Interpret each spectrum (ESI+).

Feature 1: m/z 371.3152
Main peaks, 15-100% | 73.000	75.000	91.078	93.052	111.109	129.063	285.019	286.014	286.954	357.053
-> No formula scored well. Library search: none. It comes off at 1546 s.

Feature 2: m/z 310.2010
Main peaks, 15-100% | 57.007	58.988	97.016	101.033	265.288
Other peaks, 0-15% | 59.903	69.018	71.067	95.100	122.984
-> Tentative composition C17H28NO4+. Some main peaks are unassigned, so the spectrum may be mixed. It comes off at 1549 s.

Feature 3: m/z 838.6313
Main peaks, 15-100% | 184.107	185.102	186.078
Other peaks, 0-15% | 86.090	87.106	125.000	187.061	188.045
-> Tentative composition C48H89NO8P+. Some main peaks are unassigned, so the spectrum may be mixed. It comes off at 1549 s.

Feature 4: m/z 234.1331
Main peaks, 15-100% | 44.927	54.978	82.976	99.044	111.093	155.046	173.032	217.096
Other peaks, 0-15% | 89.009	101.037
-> No formula scored well. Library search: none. It comes off at 1554 s.

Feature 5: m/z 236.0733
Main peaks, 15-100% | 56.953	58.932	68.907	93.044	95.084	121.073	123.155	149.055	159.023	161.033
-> No formula scored well. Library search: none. It comes off at 1545 s.

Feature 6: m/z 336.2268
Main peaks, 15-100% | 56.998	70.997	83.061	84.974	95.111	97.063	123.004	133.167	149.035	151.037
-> No formula scored well. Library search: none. It comes off at 1546 s.

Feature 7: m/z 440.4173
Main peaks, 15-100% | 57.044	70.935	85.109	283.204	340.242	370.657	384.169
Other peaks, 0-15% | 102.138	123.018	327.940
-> No formula scored well. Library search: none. It comes off at 1547 s.

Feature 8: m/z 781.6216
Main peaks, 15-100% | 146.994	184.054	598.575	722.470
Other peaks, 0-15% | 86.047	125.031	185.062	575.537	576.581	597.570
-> Tentative composition C45H86N2O6P+. This scan alone may not settle the call. Some main peaks are unassigned, so the spectrum may be mixed. It comes off at 1547 s.

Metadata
Organism or sample type: Homo sapiens
Instrument: Orbitrap Eclipse
Run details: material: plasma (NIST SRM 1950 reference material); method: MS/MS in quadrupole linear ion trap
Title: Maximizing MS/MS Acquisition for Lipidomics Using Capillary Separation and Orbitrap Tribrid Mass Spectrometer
